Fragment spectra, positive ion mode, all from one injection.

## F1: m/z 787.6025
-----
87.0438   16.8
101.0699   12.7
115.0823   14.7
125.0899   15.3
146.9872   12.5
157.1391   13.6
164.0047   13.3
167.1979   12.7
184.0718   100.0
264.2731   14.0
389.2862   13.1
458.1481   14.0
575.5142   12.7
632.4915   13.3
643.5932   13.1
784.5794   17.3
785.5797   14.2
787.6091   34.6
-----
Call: Tentative composition C43H84N2O8P+. This scan alone may not settle the call. It comes off at 716 s.

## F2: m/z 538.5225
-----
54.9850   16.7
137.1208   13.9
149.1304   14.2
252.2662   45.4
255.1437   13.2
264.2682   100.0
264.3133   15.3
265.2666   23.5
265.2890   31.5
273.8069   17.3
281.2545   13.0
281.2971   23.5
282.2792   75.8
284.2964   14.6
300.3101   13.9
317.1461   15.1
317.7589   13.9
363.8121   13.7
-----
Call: Likely the lipid Cer 34:1;O2 (C34H67NO3, [M+H]+). Much of the strong signal is not assigned to this ion. It comes off at 783 s.

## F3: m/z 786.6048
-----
121.0345   9.3
145.0828   12.2
164.0078   9.6
184.0724   100.0
184.1123   9.3 C13H14N+
185.0779   17.5
203.0692   8.6 C12H11O3+
265.1753   8.6
333.1998   8.6
459.3911   8.6
504.2922   8.9
575.5043   8.6 C37H67O4+
576.5001   9.8 C36H66NO4+
620.5200   8.6
649.5117   17.2
725.5986   9.2
784.5763   10.1
784.7980   8.5
-----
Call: Composition C44H85NO8P+; not identified further. Likely class: Glycerophospholipids. This scan alone may not settle the call. (p = 0.95). It comes off at 712 s.

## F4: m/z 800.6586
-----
165.1630   8.4 C12H21+
184.0691   12.6
252.2688   21.9 C17H34N+
264.2679   100.0 C18H34N+
265.2676   20.3
282.2767   15.8 C18H36NO+
283.2722   12.6
356.3452   14.5
590.5968   19.2
591.6038   8.8 C40H79O2+
602.5843   45.2 C40H76NO2+
603.5842   20.9 C44H75+
604.5931   18.3
604.6607   8.5
605.6095   14.2
620.5961   33.5 C40H78NO3+
621.5978   14.3
782.6536   8.5 C46H88NO8+ (loss of H2O)
-----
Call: Ion C46H90NO9+, likely [M+H]+ of C46H89NO9; structure open. (p = 0.97). It comes off at 729 s.

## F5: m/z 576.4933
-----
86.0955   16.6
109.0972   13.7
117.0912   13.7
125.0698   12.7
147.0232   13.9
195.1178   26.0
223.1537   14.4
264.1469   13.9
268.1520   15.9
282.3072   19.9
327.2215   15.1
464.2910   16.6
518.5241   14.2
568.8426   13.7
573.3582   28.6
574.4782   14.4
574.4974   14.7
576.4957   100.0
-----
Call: Tentative composition C34H67NNaO4+. This ion alone may not settle the call. It comes off at 709 s.

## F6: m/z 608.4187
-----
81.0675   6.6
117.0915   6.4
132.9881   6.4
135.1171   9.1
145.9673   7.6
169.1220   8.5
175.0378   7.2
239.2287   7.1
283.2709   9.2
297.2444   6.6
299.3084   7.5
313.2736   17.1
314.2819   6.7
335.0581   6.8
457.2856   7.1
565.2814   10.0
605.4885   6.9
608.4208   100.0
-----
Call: Tentative composition C36H60NNaO3P+. This ion alone may not settle the call. It comes off at 703 s.

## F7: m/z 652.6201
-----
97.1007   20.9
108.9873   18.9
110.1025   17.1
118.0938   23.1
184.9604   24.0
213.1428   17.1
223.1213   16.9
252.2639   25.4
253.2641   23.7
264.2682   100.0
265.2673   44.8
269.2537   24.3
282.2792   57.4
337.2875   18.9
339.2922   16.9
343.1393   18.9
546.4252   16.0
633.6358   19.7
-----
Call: Likely the lipid Cer 41:1;O3 (C41H81NO4, [M+H]+). Much of the strong signal is not assigned to this ion. It comes off at 759 s.

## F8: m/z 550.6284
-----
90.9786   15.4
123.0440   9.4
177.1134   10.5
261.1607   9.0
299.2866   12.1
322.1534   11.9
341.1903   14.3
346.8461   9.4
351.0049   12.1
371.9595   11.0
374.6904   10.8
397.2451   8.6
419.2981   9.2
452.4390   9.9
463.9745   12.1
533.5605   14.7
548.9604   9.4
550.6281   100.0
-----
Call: Tentative composition C38H80N+. Much of the strong signal is not assigned to this ion. It comes off at 779 s.

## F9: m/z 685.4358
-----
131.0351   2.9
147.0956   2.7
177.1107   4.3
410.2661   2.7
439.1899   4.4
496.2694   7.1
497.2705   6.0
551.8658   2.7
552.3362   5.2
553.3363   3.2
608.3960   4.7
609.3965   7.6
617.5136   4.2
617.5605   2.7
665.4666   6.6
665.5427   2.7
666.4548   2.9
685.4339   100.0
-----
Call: Composition C42H63NaO4P+; not identified further. This ion alone may not settle the call. It comes off at 770 s.

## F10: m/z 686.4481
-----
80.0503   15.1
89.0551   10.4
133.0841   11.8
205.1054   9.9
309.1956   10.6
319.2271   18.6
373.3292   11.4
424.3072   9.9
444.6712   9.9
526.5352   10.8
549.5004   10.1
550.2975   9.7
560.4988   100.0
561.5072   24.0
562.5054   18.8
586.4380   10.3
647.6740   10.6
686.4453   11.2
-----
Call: Tentative composition C36H64NO11+. The call may need more than this one scan. Much of the strong signal is not assigned to this ion. It comes off at 754 s.

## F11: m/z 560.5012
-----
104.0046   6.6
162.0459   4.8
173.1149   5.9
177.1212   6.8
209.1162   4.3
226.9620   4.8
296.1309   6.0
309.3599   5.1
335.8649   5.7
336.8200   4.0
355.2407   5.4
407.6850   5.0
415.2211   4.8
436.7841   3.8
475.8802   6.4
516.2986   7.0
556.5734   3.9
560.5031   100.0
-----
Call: Composition C34H67NNaO3+; not identified further. This ion alone may not settle the call. It comes off at 751 s.

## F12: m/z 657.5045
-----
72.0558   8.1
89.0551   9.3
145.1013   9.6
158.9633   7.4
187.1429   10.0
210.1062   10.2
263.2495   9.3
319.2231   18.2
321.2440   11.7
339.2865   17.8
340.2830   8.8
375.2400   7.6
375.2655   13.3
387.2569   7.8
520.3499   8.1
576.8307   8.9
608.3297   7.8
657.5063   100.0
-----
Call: Tentative composition C39H70NaO6+. This ion alone may not settle the call. It comes off at 709 s.

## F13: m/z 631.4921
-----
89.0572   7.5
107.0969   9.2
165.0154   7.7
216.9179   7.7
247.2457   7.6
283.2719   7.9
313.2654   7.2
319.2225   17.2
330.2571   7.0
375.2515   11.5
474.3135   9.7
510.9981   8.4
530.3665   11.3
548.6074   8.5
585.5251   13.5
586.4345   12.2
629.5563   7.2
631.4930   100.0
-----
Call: Tentative composition C39H67O6+. This scan alone may not settle the call. It comes off at 703 s.

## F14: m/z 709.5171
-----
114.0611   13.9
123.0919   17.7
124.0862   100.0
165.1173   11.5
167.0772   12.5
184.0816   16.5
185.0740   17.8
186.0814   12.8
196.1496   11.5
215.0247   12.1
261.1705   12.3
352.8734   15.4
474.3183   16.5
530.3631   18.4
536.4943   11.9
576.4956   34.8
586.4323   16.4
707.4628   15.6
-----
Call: Small ions: 123.0919 C7H11N2+. It comes off at 707 s.

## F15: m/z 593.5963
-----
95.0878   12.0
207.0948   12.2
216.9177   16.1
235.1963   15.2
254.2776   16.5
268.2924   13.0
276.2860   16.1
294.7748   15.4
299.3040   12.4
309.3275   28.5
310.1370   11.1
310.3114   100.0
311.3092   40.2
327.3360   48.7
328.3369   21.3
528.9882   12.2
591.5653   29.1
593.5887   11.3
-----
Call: Ion C38H77N2O2+, likely [M+H]+ of C38H76N2O2; structure open. Much of the strong signal is not assigned to this ion. It comes off at 783 s.

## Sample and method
Species named by the depositors: Homo sapiens
Acquired on: maXis
Study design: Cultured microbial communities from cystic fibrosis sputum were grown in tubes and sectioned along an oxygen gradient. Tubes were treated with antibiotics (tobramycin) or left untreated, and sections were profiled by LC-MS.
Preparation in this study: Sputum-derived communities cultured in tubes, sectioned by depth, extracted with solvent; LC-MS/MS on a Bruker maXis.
Material: sputum culture section
Treatment: tobramycin
Data set: 3D WinCF Tubes
